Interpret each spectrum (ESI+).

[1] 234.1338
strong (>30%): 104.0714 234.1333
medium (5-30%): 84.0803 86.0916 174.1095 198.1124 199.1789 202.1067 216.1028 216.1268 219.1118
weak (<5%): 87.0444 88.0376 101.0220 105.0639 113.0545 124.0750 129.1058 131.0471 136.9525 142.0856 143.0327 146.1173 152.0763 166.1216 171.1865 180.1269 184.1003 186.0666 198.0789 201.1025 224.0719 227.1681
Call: C10H20NO5+; most likely C10H19NO5 as [M+H]+. No structure assigned. Estimated probability 0.90. Observed at 196 s.
Annotated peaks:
- 234.1333 C10H20NO5+ (precursor)
- 198.1124 C10H16NO3+ loss of 2 H2O
- 146.1173 C7H16NO2+ loss of C3H4O3
- 104.0714 C4H10NO2+ loss of C6H10O3
- 87.0444 C4H7O2+ loss of C6H13NO3
- 84.0803 C5H10N+ loss of C5H10O5
Chance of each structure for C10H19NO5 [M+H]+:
- 0.26 Hopantenic acid, CC(C)(CO)C(O)C(=O)NCCCC(=O)O
- 0.13 Methyl pantothenate, COC(=O)CCNC(=O)C(O)C(C)(C)CO
- 0.61 none of these

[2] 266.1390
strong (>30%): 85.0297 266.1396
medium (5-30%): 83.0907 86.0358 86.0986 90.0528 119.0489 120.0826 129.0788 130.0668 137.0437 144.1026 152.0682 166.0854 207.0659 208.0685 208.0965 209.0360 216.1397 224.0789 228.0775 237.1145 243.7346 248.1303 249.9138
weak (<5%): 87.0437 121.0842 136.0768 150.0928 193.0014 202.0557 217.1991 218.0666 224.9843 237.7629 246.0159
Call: Best ion formula, uncertain: C14H20NO4+. Estimated probability 0.80. Observed at 196 s.
Annotated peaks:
- 266.1396 C14H20NO4+ (precursor)
- 248.1303 C14H18NO3+ loss of H2O
- 237.1145 C13H17O4+ loss of CH3N
- 208.0965 C11H14NO3+ loss of C3H6O
- 207.0659 C11H11O4+ loss of C3H9N
- 150.0928 C9H12NO+ loss of C5H8O3
- 144.1026 C7H14NO2+ loss of C7H6O2
- 136.0768 C8H10NO+ loss of C6H10O3
- 130.0668 C9H8N+ loss of C5H12O4
- 120.0826 C8H10N+ loss of C6H10O4
- 119.0489 C8H7O+ loss of C6H13NO3
- 87.0437 C4H7O2+ loss of C10H13NO2
- 85.0297 C4H5O2+ loss of C10H15NO2

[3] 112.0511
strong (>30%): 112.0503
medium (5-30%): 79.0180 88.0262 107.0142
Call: Best ion formula, uncertain: C4H6N3O+. Observed at 182 s.

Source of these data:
Organism: Mus musculus
MS platform: Bruker impact HD (Q-TOF)
Time: embryonic day 17.5
Material: placenta
Dataset: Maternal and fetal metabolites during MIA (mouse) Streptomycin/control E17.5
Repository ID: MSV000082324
